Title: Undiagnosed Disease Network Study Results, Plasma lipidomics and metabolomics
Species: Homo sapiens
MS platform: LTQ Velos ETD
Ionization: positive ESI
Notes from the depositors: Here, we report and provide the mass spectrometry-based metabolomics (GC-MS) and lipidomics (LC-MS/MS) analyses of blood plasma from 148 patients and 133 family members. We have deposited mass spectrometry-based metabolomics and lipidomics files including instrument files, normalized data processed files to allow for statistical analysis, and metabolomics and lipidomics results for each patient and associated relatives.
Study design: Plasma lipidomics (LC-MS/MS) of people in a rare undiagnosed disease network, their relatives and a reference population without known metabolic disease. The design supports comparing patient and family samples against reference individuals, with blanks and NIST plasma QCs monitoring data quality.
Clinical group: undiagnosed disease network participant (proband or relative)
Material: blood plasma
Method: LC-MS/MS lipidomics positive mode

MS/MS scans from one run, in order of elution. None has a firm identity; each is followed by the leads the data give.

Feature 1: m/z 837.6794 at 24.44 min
strong (>30%): 654.6163 778.6085 [C44H86NNaO6P+ loss of C3H9N]
medium (5-30%): 146.9818 [C2H5NaO4P+] 837.6844 [C47H95N2NaO6P+ (precursor)]
weak (<5%): 614.6234 632.6345
Result: Likely the lipid SM 42:1;O2 (C47H95N2O6P, [M+Na]+). Confidence 0.83.

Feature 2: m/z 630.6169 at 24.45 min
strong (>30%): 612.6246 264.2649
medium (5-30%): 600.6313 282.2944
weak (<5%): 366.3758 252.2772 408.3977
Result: Ion formula probably C42H80NO2+. A better scan would help confirm this. Some main peaks are unassigned, so the spectrum may be mixed.

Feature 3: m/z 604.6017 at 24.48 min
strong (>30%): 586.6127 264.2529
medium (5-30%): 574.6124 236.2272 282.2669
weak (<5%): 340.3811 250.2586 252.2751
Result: The ion is C40H78NO2+. A better scan would help confirm this. Some main peaks are unassigned, so the spectrum may be mixed.

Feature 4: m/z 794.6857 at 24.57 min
strong (>30%): 614.5648 [C41H74O3+•] 264.1880 [C20H24+•]
medium (5-30%): 632.6097 669.6192 [C45H81O3+] 670.6219 616.6047 [C41H78NO2+]
weak (<5%): 602.6854 368.3231 668.6561
Result: Likely the lipid HexCer 42:1;O2 (C48H93NO8, [M+H-H2O]+). A better scan would help confirm this. Confidence 0.86.

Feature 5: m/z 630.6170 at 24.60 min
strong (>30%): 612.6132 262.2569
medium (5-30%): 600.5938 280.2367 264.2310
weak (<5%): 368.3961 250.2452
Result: Ion formula probably C42H80NO2+. A better scan would help confirm this.

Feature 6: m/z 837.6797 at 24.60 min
strong (>30%): 654.6162 778.6085 [C44H86NNaO6P+ loss of C3H9N]
medium (5-30%): 146.9818 [C2H5NaO4P+]
weak (<5%): 837.6823 [C47H95N2NaO6P+ (precursor)] 632.6340 614.6242
Result: Likely the lipid SM 42:1;O2 (C47H95N2O6P, [M+Na]+). Confidence 0.83.

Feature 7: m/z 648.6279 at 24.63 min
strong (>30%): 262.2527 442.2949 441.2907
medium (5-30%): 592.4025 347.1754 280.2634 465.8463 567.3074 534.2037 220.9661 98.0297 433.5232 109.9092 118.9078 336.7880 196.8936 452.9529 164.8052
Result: Likely the lipid Cer 42:2;O2 (C42H81NO3, [M+H]+).

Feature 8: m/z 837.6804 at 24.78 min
strong (>30%): 654.6163 778.6087 [C44H86NNaO6P+ loss of C3H9N]
medium (5-30%): 146.9819 [C2H5NaO4P+] 837.6917 [C47H95N2NaO6P+ (precursor)]
weak (<5%): 614.6244 632.6348
Result: Likely the lipid SM 42:1;O2 (C47H95N2O6P, [M+Na]+). Confidence 0.83.

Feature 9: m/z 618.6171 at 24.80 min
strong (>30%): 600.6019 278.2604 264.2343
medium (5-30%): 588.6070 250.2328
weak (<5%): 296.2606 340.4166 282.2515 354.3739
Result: Ion formula probably C41H80NO2+. A better scan would help confirm this.

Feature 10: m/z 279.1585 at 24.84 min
strong (>30%): 149.0232 [C8H5O3+]
weak (<5%): 262.1801
Result: Ion C16H23O4+, likely [M+H]+ of C16H22O4; structure open. Confidence 0.77.
Candidates for C16H22O4 [M+H]+, with the chance of each: Dibutyl phthalate, CCCCOC(=O)c1ccccc1C(=O)OCCCC 27% | Diisobutyl phthalate, CC(C)COC(=O)c1ccccc1C(=O)OCC(C)C 6% | Octyl hydrogen phthalate, CCCCCCCCOC(=O)c1ccccc1C(=O)O 5% | not listed 62%

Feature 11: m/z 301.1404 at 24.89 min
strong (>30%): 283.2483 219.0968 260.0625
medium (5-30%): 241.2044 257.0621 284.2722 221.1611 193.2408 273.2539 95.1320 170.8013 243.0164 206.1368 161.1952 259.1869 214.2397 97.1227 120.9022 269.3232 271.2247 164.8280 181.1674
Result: Ion formula probably C16H22NaO4+. A better scan would help confirm this. Some main peaks are unassigned, so the spectrum may be mixed.

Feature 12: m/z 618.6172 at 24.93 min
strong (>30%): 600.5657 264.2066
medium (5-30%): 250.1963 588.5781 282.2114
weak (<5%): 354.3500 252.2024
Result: The ion is C41H80NO2+. A better scan would help confirm this. Some main peaks are unassigned, so the spectrum may be mixed.

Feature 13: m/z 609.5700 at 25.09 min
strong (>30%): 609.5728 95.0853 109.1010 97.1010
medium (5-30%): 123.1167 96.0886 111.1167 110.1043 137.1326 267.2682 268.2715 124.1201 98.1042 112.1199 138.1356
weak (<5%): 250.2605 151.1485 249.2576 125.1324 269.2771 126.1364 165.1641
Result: Small ions: 151.1485 C11H19+, 137.1326 C10H17+, 123.1167 C9H15+, 111.1167 C8H15+, 109.1010 C8H13+, 97.1010 C7H13+, 95.0853 C7H11+. Ranked ion formulas (unconfirmed): C41H73N2O+ (score 0.12, explains 60%). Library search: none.

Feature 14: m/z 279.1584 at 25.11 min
strong (>30%): 149.0233 [C8H5O3+]
weak (<5%): 128.9542
Result: Ion C16H23O4+, likely [M+H]+ of C16H22O4; structure open. Confidence 0.77.
Candidates for C16H22O4 [M+H]+, with the chance of each: Dibutyl phthalate, CCCCOC(=O)c1ccccc1C(=O)OCCCC 27% | Diisobutyl phthalate, CC(C)COC(=O)c1ccccc1C(=O)OCC(C)C 7% | Octyl hydrogen phthalate, CCCCCCCCOC(=O)c1ccccc1C(=O)O 7% | not listed 59%

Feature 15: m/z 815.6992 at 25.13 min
strong (>30%): 184.0158 [C7H7NO3P+]
medium (5-30%): 797.6707 674.6606
Result: Ion formula probably C47H96N2O6P+. Confidence 0.85.

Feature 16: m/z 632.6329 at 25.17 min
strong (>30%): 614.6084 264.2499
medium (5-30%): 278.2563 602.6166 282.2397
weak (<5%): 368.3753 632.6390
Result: The ion is C42H82NO2+. A better scan would help confirm this. Some main peaks are unassigned, so the spectrum may be mixed.

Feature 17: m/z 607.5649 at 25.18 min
strong (>30%): 607.5659 [C39H75O4+ (precursor)]
medium (5-30%): 95.0853 [C7H11+] 109.1010 [C8H13+] 97.1010 [C7H13+] 267.2682 [C18H35O+] 123.1168 [C9H15+] 111.1167 [C8H15+] 137.1324 [C10H17+]
weak (<5%): 249.2578 [C18H33+] 495.2657 151.1478 [C11H19+] 125.1329 [C9H17+] 165.1629 [C12H21+] 193.1955 [C14H25+] 439.2087 99.0808 551.3275 179.1787 392.1634 585.3411 99.1160 600.8664
Result: The ion is C39H75O4+. Likely class: Glycerolipids. Confidence 1.00.

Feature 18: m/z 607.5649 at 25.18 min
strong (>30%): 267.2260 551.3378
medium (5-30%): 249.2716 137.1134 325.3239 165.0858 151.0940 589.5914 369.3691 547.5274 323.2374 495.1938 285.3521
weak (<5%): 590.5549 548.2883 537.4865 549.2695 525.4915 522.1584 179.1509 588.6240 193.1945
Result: The ion is C39H75O4+. A better scan would help confirm this.

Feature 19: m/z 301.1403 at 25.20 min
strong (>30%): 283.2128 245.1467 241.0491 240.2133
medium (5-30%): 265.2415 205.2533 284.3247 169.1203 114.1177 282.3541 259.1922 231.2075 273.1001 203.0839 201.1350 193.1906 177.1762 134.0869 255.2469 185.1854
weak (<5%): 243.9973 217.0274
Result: Ion formula probably C16H22NaO4+. A better scan would help confirm this. Some main peaks are unassigned, so the spectrum may be mixed.

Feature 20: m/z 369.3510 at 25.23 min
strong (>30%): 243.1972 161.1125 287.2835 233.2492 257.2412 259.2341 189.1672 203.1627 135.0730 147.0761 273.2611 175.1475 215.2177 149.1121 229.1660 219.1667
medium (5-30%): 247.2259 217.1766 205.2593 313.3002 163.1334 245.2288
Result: Ion formula probably C27H45+. A better scan would help confirm this. Some main peaks are unassigned, so the spectrum may be mixed.

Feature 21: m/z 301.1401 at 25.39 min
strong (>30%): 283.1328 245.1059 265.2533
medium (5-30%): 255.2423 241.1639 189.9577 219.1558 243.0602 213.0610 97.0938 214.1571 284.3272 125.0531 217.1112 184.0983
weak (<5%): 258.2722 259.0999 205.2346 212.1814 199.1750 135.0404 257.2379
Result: Ion formula probably C16H22NaO4+. A better scan would help confirm this.

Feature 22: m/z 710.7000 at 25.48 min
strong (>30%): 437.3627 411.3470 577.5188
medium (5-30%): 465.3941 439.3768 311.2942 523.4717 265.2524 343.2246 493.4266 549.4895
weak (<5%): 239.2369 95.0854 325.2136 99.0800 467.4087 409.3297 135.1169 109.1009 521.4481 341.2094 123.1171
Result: Ion formula probably C45H92NO4+. Some main peaks are unassigned, so the spectrum may be mixed.
